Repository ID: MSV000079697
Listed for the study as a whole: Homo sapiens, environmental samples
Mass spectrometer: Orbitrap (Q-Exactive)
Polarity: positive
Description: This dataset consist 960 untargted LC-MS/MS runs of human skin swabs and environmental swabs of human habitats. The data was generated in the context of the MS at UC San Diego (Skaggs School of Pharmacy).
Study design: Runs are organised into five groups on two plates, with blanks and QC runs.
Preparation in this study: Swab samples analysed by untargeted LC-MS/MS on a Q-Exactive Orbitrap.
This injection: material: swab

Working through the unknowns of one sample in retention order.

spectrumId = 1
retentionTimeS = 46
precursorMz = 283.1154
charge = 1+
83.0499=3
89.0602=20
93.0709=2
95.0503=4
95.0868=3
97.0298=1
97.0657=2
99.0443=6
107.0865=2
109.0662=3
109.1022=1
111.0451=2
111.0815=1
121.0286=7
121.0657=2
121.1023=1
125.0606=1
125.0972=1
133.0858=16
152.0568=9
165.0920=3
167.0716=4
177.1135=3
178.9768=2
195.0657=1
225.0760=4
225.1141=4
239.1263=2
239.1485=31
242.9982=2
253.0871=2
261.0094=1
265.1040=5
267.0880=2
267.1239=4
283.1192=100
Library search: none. No formula scored well. Mass differences fit H2O to 265.1040. Low-mass fragments fit 121.0657 C8H9O+, 99.0443 C5H7O2+, 89.0602 C4H9O2+, 83.0499 C5H7O+. Often a marker: 89.0602 (polyethylene glycol unit); isomers are possible.

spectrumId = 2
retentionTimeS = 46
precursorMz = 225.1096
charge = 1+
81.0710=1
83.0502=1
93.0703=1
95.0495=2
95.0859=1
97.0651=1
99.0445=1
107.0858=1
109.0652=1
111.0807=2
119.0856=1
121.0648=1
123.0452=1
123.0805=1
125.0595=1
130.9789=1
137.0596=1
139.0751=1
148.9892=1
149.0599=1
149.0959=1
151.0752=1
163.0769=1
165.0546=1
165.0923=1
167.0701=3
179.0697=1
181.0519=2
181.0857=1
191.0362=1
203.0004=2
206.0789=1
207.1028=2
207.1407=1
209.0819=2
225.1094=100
C10H18NaO4+; most likely C10H18O4 as [M+Na]+. No structure assigned.

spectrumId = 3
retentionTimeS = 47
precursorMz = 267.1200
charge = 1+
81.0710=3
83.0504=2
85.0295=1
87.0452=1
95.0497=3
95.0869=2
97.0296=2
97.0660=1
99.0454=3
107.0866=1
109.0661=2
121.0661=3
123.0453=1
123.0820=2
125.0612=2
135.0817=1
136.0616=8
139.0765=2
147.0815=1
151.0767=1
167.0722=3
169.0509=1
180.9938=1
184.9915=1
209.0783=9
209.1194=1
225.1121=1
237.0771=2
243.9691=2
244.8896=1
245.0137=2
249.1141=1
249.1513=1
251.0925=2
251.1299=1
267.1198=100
Best ion formula, uncertain: C12H20NaO5+. This scan alone may not settle the call.

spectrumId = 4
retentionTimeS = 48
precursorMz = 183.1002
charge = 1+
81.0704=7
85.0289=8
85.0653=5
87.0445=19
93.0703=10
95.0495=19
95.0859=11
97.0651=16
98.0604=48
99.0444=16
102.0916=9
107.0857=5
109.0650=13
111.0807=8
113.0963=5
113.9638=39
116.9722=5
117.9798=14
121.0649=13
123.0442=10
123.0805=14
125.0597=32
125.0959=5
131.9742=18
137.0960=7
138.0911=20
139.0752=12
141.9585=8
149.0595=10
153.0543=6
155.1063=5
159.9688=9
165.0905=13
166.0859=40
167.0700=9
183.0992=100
The ion is C6H11N6O+. Possibly formed in the source.

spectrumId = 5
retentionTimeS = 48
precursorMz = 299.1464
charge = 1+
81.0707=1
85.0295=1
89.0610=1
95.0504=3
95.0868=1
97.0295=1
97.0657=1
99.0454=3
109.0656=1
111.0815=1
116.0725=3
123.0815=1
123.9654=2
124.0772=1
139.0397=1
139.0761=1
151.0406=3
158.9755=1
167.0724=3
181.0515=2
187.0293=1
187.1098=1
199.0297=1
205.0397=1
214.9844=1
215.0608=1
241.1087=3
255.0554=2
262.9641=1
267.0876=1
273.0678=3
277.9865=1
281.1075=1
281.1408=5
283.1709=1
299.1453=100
Best ion formula, uncertain: C13H24NaO6+. This scan alone may not settle the call.

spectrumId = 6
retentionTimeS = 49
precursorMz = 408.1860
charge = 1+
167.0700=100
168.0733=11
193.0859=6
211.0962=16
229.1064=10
[M+NH4]+ of C17H26O10; a weak lead is COc1cc(CC(O)CO)cc(OC)c1OC1OC(CO)C(O)C(O)C1O or something close to it. Confidence 0.53.
Peaks: 167.0700 C9H11O3+; 193.0859 C11H13O3+; 211.0962 C11H15O4+ loss of C6H15NO6; 229.1064 C11H17O5+ loss of C6H13NO5
Possible structures for C17H26O10 [M+NH4]+ (probability): COc1cc(CC(O)CO)cc(OC)c1OC1OC(CO)C(O)C(O)C1O, p=0.53; Todatriol glucoside, COc1cc(CC(O)COC2OC(CO)C(O)C(O)C2O)cc(O)c1OC, p=0.10; COc1cc(CC(O)COC2OC(CO)C(O)C(O)C2O)cc(OC)c1O, p=0.06; other, p=0.31

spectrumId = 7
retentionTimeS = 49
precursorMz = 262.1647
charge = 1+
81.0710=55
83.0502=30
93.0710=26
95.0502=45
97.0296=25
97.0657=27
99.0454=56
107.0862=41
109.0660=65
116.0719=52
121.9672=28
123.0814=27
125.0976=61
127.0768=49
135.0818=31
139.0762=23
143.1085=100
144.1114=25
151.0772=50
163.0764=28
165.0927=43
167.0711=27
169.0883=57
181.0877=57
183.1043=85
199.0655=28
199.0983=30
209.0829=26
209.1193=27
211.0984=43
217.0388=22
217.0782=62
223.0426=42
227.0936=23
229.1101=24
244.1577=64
C12H24NO5+; most likely C12H20O5 as [M+NH4]+. No structure assigned.

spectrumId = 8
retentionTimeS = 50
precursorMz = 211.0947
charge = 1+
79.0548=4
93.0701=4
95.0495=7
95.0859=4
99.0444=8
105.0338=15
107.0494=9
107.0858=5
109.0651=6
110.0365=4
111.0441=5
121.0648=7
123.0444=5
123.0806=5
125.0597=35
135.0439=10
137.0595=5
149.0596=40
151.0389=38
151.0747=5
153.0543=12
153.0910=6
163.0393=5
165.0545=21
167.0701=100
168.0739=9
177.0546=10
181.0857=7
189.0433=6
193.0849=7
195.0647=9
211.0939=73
Best ion formula, uncertain: C9H16NaO4+. This scan alone may not settle the call.

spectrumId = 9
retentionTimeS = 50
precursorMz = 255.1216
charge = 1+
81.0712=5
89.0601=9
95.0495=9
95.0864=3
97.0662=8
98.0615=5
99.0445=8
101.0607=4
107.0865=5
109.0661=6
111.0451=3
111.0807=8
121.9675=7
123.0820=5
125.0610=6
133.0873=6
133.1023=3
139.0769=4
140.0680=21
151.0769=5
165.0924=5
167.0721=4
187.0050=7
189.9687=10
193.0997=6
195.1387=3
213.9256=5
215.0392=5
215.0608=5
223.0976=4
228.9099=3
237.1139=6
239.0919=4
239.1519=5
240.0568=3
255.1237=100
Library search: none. No formula scored well. Low-mass fragments fit 111.0807 C7H11O+, 99.0445 C5H7O2+, 95.0864 C7H11+, 95.0495 C6H7O+, 89.0601 C4H9O2+. Often a marker: 89.0601 (polyethylene glycol unit); isomers are possible.

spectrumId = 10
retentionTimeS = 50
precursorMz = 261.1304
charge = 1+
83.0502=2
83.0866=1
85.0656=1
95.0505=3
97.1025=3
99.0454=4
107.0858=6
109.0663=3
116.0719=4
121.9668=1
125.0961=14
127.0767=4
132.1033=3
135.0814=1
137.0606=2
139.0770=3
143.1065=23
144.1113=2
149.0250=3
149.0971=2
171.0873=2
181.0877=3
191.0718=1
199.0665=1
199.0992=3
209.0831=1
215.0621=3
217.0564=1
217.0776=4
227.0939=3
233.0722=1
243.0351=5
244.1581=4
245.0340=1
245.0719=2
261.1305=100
Best ion formula, uncertain: C10H22NaO6+. This ion alone may not settle the call.

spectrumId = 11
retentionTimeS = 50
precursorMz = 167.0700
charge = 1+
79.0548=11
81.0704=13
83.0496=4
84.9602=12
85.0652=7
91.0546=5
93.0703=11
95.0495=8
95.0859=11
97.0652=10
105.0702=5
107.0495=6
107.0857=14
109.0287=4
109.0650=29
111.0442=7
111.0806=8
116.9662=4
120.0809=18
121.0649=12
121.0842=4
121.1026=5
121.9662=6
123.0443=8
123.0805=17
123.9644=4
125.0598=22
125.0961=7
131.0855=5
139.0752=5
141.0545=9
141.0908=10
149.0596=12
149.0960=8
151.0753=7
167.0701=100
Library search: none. No formula scored well. Mass differences fit H2O to 149.0596, C2H2O to 125.0598, CH2O2 to 121.0649, C3H2O3 to 81.0704. Low-mass fragments fit 125.0598 C7H9O2+, 123.0443 C7H7O2+, 121.0649 C8H9O+, 111.0806 C7H11O+, 111.0442 C6H7O2+, 109.0650 C7H9O+, 109.0287 C6H5O2+, 107.0857 C8H11+, 107.0495 C7H7O+, 105.0702 C8H9+, 97.0652 C6H9O+, 95.0859 C7H11+, 95.0495 C6H7O+, 93.0703 C7H9+, 91.0546 C7H7+, 85.0652 C5H9O+, 83.0496 C5H7O+, 81.0704 C6H9+, 79.0548 C6H7+. Often a marker: 91.0546 (benzyl or tropylium); isomers are possible.

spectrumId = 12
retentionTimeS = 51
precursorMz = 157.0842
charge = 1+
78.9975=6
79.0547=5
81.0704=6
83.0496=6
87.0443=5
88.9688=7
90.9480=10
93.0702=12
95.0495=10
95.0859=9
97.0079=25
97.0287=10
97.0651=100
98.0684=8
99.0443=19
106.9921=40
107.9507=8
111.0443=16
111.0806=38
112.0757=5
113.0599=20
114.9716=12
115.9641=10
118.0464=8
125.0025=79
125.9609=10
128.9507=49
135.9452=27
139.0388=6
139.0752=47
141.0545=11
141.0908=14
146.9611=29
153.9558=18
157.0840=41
Best ion formula, uncertain: C6H14NaO3+. This spectrum alone may not be enough to confirm it. Much of the strong signal is not assigned to this ion.

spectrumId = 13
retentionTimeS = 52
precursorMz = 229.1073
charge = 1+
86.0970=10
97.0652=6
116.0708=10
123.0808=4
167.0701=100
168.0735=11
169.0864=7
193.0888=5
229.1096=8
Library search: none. No formula scored well. Low-mass fragments fit 97.0652 C6H9O+, 86.0970 C5H12N+.

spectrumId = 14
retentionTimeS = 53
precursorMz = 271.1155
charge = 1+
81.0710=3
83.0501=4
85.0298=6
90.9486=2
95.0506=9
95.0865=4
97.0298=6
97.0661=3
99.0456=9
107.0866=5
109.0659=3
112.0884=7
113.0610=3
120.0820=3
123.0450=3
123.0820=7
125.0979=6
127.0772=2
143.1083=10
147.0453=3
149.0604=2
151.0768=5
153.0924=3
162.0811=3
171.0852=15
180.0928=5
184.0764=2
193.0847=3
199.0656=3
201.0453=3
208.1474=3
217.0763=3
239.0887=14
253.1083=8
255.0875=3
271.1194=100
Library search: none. No formula scored well. Mass differences fit CH4O to 239.0887.

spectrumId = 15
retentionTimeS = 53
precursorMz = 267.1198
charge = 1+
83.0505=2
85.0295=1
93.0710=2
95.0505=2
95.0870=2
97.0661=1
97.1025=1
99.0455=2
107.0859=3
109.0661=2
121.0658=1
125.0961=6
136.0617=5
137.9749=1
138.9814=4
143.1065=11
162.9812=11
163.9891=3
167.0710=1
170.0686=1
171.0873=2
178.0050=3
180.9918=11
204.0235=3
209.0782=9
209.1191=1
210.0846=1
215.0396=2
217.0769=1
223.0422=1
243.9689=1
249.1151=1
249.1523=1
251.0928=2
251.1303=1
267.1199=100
C12H20NaO5+; most likely C12H20O5 as [M+Na]+. No structure assigned.

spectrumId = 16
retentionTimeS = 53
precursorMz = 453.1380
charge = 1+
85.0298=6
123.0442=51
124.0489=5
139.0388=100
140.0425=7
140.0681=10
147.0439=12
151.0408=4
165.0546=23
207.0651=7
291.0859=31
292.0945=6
[M+H]+ of C21H24O11; a weak lead is Catechin 7-O-glucopyranoside, OCC1OC(Oc2cc(O)c3c(c2)OC(c2ccc(O)c(O)c2)C(O)C3)C(O)C(O)C1O or something close to it. Confidence 0.50.
Peaks: 123.0442 C7H7O2+; 139.0388 C7H7O3+; 147.0439 C9H7O2+; 165.0546 C9H9O3+; 207.0651 C11H11O4+; 291.0859 C15H15O6+ loss of C6H10O5
Possible structures for C21H24O11 [M+H]+ (probability): Catechin 7-O-glucopyranoside, OCC1OC(Oc2cc(O)c3c(c2)OC(c2ccc(O)c(O)c2)C(O)C3)C(O)C(O)C1O, p=0.50; Catechin-5-O-glucoside, OCC1OC(Oc2cc(O)cc3c2CC(O)C(c2ccc(O)c(O)c2)O3)C(O)C(O)C1O, p=0.17; Catechin 4'-O-glucopyranoside, OCC1OC(Oc2ccc(C3Oc4cc(O)cc(O)c4CC3O)cc2O)C(O)C(O)C1O, p=0.07; Catechin 3'-glucoside, OCC1OC(Oc2cc(C3Oc4cc(O)cc(O)c4CC3O)ccc2O)C(O)C(O)C1O, p=0.05; other, p=0.21
